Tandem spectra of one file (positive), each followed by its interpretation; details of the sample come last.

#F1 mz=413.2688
109.0643:4 123.0798:4 133.1004:8[C10H13+] 135.0797:2 137.0953:56[C9H13O+] 138.0985:5 147.1160:3 149.0951:9[C10H13O+] 151.0748:3 165.1271:7[C11H17O+] 189.1267:7[C13H17O+] 191.1422:5[C13H19O+] 207.1374:100[C13H19O2+] 208.1410:14 209.1504:3
Best ion formula, uncertain: C26H37O4+. RT = 274 s

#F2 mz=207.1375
91.0537:30[C7H7+] 93.0692:14[C7H9+] 95.0485:18[C6H7O+] 105.0699:37[C8H9+] 107.0832:19 109.0642:25[C7H9O+ loss of C6H10O] 119.0845:42[C9H11+ loss of C4H8O2] 121.0633:16[C8H9O+ loss of C5H10O] 121.1012:27[C9H13+ loss of C4H6O2] 122.0719:43[C8H10O+•] 123.0793:40[C8H11O+ loss of C5H8O] 131.0844:17[C10H11+ loss of C3H8O2] 133.1018:14 137.0949:62[C9H13O+ loss of C4H6O] 141.0675:15 149.0959:100[C10H13O+ loss of C3H6O] 150.0983:14 151.1102:38[C10H15O+ loss of C3H4O]
Ion C13H19O2+, likely [M+H]+ of C13H18O2; structure open. RT = 305 s

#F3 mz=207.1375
91.0539:20[C7H7+] 95.0489:23[C6H7O+] 95.0845:18[C7H11+] 105.0689:31[C8H9+] 107.0853:19[C8H11+] 109.0641:29[C7H9O+ loss of C6H10O] 119.0847:23[C9H11+ loss of C4H8O2] 121.0664:25 121.1008:22[C9H13+ loss of C4H6O2] 122.0721:26[C8H10O+•] 123.0795:36[C8H11O+ loss of C5H8O] 131.0843:16[C10H11+ loss of C3H8O2] 135.0812:17 137.0956:41[C9H13O+ loss of C4H6O] 149.0961:100[C10H13O+ loss of C3H6O] 151.1107:27[C10H15O+ loss of C3H4O] 159.0782:23 165.1286:15
Ion C13H19O2+, likely [M+H]+ of C13H18O2; structure open. RT = 337 s.
Possible structures for C13H18O2 [M+H]+ (probability): 4-Oxo-b-ionone, CC(=O)C=CC1=C(C)C(=O)CCC1(C)C 0.06 | 3,5,5-trimethyl-4-[(E)-3-oxobut-1-enyl]cyclohex-3-en-1-one, CC(=O)C=CC1=C(C)CC(=O)CC1(C)C 0.04 | something else 0.90

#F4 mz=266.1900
137.0947:2 222.1270:55[C16H16N+ loss of C3H8] 223.1309:10 224.1387:2 266.1899:100[C19H24N+ (precursor)]
Best ion formula, uncertain: C19H24N+. RT = 300 s.
Possible structures for C19H23N [M+H]+ (probability): N,N-diethyl-6,8-dimethyl-9H-fluoren-3-amine, CCN(CC)c1ccc2c(c1)-c1cc(C)cc(C)c1C2 0.16 | something else 0.84

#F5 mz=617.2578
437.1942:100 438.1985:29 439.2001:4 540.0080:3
Ion C30H42NaO12+, likely [M+Na]+ of C30H42O12; structure open. RT = 378 s

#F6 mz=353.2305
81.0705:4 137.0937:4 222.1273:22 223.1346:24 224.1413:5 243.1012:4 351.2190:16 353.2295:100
Best ion formula, uncertain: C18H34NaO5+. This ion alone may not settle the call. RT = 305 s

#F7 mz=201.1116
67.0549:14[C5H7+] 79.0545:4[C6H7+] 81.0694:7[C6H9+] 91.0533:30[C7H7+] 93.0699:24[C7H9+] 95.0472:6 95.0851:100[C7H11+] 96.0892:5 99.0434:4 105.0437:6 109.1002:33[C8H13+ loss of C2H4O4] 113.0593:4 117.0664:4 119.0842:20[C9H11+ loss of CH6O4] 120.0813:3 128.0630:5 137.0961:13[C9H13O+ loss of CH2O2 + H2O] 174.0902:6
Ion C10H17O4+, likely [M+H]+ of C10H16O4; structure open. RT = 261 s

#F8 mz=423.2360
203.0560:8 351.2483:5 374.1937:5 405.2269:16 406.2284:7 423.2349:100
Best ion formula, uncertain: C21H36NaO7+. This scan alone may not settle the call. RT = 358 s

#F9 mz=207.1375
91.0548:17 95.0493:25[C6H7O+] 105.0701:34[C8H9+] 107.0835:15 109.0644:26[C7H9O+ loss of C6H10O] 119.0856:30[C9H11+ loss of C4H8O2] 121.0648:35[C8H9O+ loss of C5H10O] 121.1004:21[C9H13+ loss of C4H6O2] 122.0715:34[C8H10O+•] 123.0799:31[C8H11O+ loss of C5H8O] 131.0847:19[C10H11+ loss of C3H8O2] 133.1009:18[C10H13+ loss of C3H6O2] 137.0959:53[C9H13O+ loss of C4H6O] 143.0835:14 149.0596:29[C9H9O2+ loss of C4H10] 149.0953:100[C10H13O+ loss of C3H6O] 151.1093:33 159.0823:16
Ion C13H19O2+, likely [M+H]+ of C13H18O2; structure open. RT = 339 s

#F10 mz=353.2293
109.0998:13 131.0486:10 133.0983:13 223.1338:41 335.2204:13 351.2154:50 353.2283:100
Best ion formula, uncertain: C18H34NaO5+. This ion alone may not settle the call. RT = 307 s

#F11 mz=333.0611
95.0840:6 107.0830:5 123.0793:6[C8H11O+] 145.0638:5[C10H9O+] 149.0595:6[C9H9O2+] 161.0603:5 193.0495:14 201.0935:5 211.0760:5 253.1223:5 289.0376:5 290.0408:10 301.0273:9 317.0319:10[C11H10N4NaO4S+ loss of CH4] 318.0367:100[C11H11N4NaO4S+•] 319.0418:9 331.1599:6 333.0595:42[C12H14N4NaO4S+ (precursor)]
[M+Na]+ of C12H14N4O4S; best candidate, uncertain: Sulfadimethoxine, COc1cc(NS(=O)(=O)c2ccc(N)cc2)nc(OC)n1. Likely class: Benzene and substituted derivatives. This ion alone may not settle the call. RT = 263 s

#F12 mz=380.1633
79.0535:2 103.0536:10[C8H7+] 107.0482:10[C7H7O+] 108.0491:1 131.0485:10[C9H7O+] 149.0590:2 203.0509:7 232.1116:63[C17H14N+] 233.1149:12 245.1194:2 289.1075:2 380.1638:100[C26H22NO2+ (precursor)]
Ion C26H22NO2+, likely [M]+ of C26H22NO2; structure open. RT = 325 s.
Possible structures for C26H22NO2 [M]+ (probability): O=C(O)C(Cc1ccccc1)[n+]1cc(-c2ccccc2)cc(-c2ccccc2)c1 (in silico) 0.07 | O=C(O)C(Cc1ccccc1)[n+]1c(-c2ccccc2)cccc1-c1ccccc1 (in silico) 0.05 | something else 0.88

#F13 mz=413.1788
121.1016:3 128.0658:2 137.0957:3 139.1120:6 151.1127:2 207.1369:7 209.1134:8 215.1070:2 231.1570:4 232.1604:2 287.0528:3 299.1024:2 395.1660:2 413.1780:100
Losses from the precursor: H2O to 395.1660. Low-mass fragments fit 139.1120 C9H15O+, 137.0957 C9H13O+. No confident formula. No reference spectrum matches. RT = 287 s

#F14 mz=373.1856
91.0542:9[C7H7+] 93.0693:8[C7H9+] 95.0485:4[C6H7O+] 95.0845:30[C7H11+] 97.0274:16[C5H5O2+] 99.0425:6 109.0270:8[C6H5O2+] 109.1015:36[C8H13+] 119.0861:16 127.0378:7[C6H7O3+] 135.0794:5[C9H11O+] 137.0950:100[C9H13O+] 138.0975:9 147.0774:4 165.0913:21 166.0911:4 183.1366:20[C11H19O2+] 373.1869:9[C18H29O8+ (precursor)]
Best ion formula, uncertain: C18H29O8+. RT = 285 s

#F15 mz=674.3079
145.0277:10[C9H5O2+] 177.0539:68[C10H9O3+] 178.0573:8 234.1122:29[C13H16NO3+] 235.1156:4 248.1283:3 305.1855:15[C17H25N2O3+] 306.1887:3 322.2126:25 323.2164:5 348.1917:3 480.2498:32 481.2499:12 498.2601:100 499.2630:34 500.2658:5 674.3082:3[C37H44N3O9+ (precursor)]
[M+H]+ of C37H43N3O9; best candidate, uncertain: N(1),N(5),N(10)-triferuloyl spermidine, COc1cc(C=CC(=O)NCCCCN(CCCNC(=O)C=Cc2ccc(O)c(OC)c2)C(=O)C=Cc2ccc(O)c(OC)c2)ccc1O. RT = 300 s.
Possible structures for C37H43N3O9 [M+H]+ (probability): N(1),N(5),N(10)-triferuloyl spermidine, COc1cc(C=CC(=O)NCCCCN(CCCNC(=O)C=Cc2ccc(O)c(OC)c2)C(=O)C=Cc2ccc(O)c(OC)c2)ccc1O 0.54 | COc1cc(C=CC(=O)C(CCCNCCCN)N(C(=O)C=Cc2ccc(O)c(OC)c2)C(=O)C=Cc2ccc(O)c(OC)c2)ccc1O 0.04 | something else 0.42

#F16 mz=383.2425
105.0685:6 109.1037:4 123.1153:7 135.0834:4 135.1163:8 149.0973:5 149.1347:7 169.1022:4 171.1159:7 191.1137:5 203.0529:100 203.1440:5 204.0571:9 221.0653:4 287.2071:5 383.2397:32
Low-mass fragments fit 171.1159 C13H15+, 135.1163 C10H15+, 105.0685 C8H9+. No confident formula. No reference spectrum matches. RT = 342 s

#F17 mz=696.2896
177.0535:1[C10H9O3+] 303.0516:2 323.2194:1 325.2394:1[C22H31NO+•] 355.1518:1 367.2055:1 395.1483:1 413.1725:1 415.1907:3 416.1932:1 520.2407:2 521.2442:1 681.2639:1[C36H40N3NaO9+•] 693.7869:1 694.2720:4 696.2894:100[C37H43N3NaO9+ (precursor)]
Ion C37H43N3NaO9+, likely [M+Na]+ of C37H43N3O9; structure open. This ion alone may not settle the call. RT = 293 s

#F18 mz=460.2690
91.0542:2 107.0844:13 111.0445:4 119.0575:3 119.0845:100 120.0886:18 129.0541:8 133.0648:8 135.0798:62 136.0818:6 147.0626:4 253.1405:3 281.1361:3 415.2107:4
Low-mass fragments fit 119.0845 C9H11+, 107.0844 C8H11+. No confident formula. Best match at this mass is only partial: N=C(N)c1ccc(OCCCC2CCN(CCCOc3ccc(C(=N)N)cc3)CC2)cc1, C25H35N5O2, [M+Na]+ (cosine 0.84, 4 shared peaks). RT = 378 s

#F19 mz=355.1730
107.0880:5 133.0972:6 137.0591:30[C8H9O2+] 137.0957:8[C9H13O+] 147.1161:5[C11H15+] 151.0385:9[C8H7O3+] 151.0714:6 151.1120:7[C10H15O+] 191.1437:7 203.0511:12 215.0748:5 353.1518:8 355.1723:100[C18H27O7+ (precursor)]
Best ion formula, uncertain: C18H27O7+. May be an in-source fragment. RT = 250 s

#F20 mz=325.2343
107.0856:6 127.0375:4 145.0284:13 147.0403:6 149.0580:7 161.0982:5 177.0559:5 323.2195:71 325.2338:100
Low-mass fragments fit 107.0856 C8H11+. Ranked ion formulas (unconfirmed): C17H34NaO4+ (73% of fragment height). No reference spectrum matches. RT = 295 s

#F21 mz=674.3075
145.0275:13[C9H5O2+] 177.0540:81[C10H9O3+] 178.0569:9 234.1124:28[C13H16NO3+] 235.1147:4 248.1269:3 305.1857:20[C17H25N2O3+] 306.1876:4 322.2127:42 323.2152:8 325.1069:6[C19H17O5+] 348.1927:8[C23H26NO2+] 480.2491:14 481.2428:6[C25H37O9+] 496.2445:4 498.2599:100 499.2628:37 500.2662:5
[M+H]+ of C37H43N3O9; best candidate, uncertain: N(1),N(5),N(10)-triferuloyl spermidine, COc1cc(C=CC(=O)NCCCCN(CCCNC(=O)C=Cc2ccc(O)c(OC)c2)C(=O)C=Cc2ccc(O)c(OC)c2)ccc1O. RT = 288 s.
Possible structures for C37H43N3O9 [M+H]+ (probability): N(1),N(5),N(10)-triferuloyl spermidine, COc1cc(C=CC(=O)NCCCCN(CCCNC(=O)C=Cc2ccc(O)c(OC)c2)C(=O)C=Cc2ccc(O)c(OC)c2)ccc1O 0.53 | COc1cc(C=CC(=O)C(CCCNCCCN)N(C(=O)C=Cc2ccc(O)c(OC)c2)C(=O)C=Cc2ccc(O)c(OC)c2)ccc1O 0.04 | something else 0.43

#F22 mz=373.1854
69.0344:4 91.0542:6[C7H7+] 93.0697:13[C7H9+] 95.0858:42[C7H11+] 96.0887:6 97.0271:7[C5H5O2+] 109.1006:38[C8H13+] 119.0851:22[C9H11+] 120.0886:5 127.0369:6 137.0606:5 137.0955:100[C9H13O+] 138.0990:12 159.0426:6[C10H7O2+] 165.0894:19[C10H13O2+] 177.0517:6 183.1377:12[C11H19O2+] 373.1860:14[C18H29O8+ (precursor)]
Best ion formula, uncertain: C18H29O8+. RT = 283 s

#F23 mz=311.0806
92.0490:18[C6H6N+ (*c1ccc(N)cc1)] 108.0438:37[C6H6NO+] 109.0462:3 110.0615:6 127.0496:3 137.0059:3 141.0537:4 154.0596:13[C6H8N3O2+ (*Nc1cc(OC)nc(OC)n1)] 155.0151:7[C7H7O2S+] 155.0674:9 156.0107:36[C6H6NO2S+ (*S(=O)(=O)c1ccc(N)cc1)] 156.0760:100[C6H10N3O2+ (*Nc1cc(OC)nc(OC)n1)] 157.0788:7 173.0581:7 218.0217:6[C6H8N3O4S+ (*S(=O)(=O)Nc1cc(OC)nc(OC)n1)] 230.0796:6 245.1036:12[C12H13N4O2+ loss of H2O2S] 311.0788:19[C12H15N4O4S+ (precursor)]
[M+H]+ of C12H14N4O4S, probably Sulfadimethoxine, COc1cc(NS(=O)(=O)c2ccc(N)cc2)nc(OC)n1. RT = 262 s.
Possible structures for C12H14N4O4S [M+H]+ (probability): Sulfadimethoxine, COc1cc(NS(=O)(=O)c2ccc(N)cc2)nc(OC)n1 0.78 | sulphamoprine, COc1cc(OC)nc(NS(=O)(=O)c2ccc(N)cc2)n1 0.09 | Sulfadoxine, COc1ncnc(NS(=O)(=O)c2ccc(N)cc2)c1OC 0.05 | something else 0.08

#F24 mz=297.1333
81.0723:5 93.0696:5[C7H9+] 103.0520:5 105.0695:16[C8H9+] 133.0361:5 133.0646:100[C9H9O+] 154.0775:5 159.0457:5 169.0992:7 171.0430:13 179.0839:6[C14H11+] 201.0532:14[C12H9O3+ loss of C3H12O3] 225.0872:6 243.1014:13[C15H15O3+ loss of 3 H2O] 286.0461:5 295.2215:5
Best ion formula, uncertain: C15H21O6+. RT = 362 s

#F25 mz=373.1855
69.0345:5 81.0699:7[C6H9+] 93.0690:9[C7H9+] 95.0843:37[C7H11+] 97.0277:9[C5H5O2+] 107.0844:6[C8H11+] 109.1000:25[C8H13+] 119.0867:15 121.0999:20[C9H13+] 127.0374:14[C6H7O3+] 131.0847:7[C10H11+] 137.0957:100[C9H13O+] 138.0988:11 139.1091:36 165.0896:26[C10H13O2+] 183.1369:27[C11H19O2+] 213.0932:8 231.1581:16[C12H23O4+]
Best ion formula, uncertain: C18H29O8+. RT = 296 s

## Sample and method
Source given for the study: food metagenome
Instrument: maXis
Preparation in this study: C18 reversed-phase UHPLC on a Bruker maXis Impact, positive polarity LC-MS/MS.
Study design: A test dataset of diverse food samples (plant, meat, dairy, fish, processed foods) analysed by untargeted LC-MS/MS for a food ontology and metabolomics workshop. Each run is a different food item; no experimental intervention is designed.
Material: Raw Honey
Setting: food
Method: maXis Impact C18 RP-UHPLC positive mode
Data set: GFOP CMI workshop test data
Tags: CMI workshop
